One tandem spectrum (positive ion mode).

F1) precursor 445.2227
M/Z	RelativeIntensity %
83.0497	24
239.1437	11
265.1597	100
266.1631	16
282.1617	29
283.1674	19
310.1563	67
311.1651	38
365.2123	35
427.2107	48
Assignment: Ion formula C25H33O7+; adduct and structure open. Elutes at 8.8 min.

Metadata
Organism or sample type: Euphorbia segetalis
Mass spectrometer: Maxis II q-TOF
Preparation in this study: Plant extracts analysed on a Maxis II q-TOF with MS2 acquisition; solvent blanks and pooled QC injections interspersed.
Project: Various plant parts
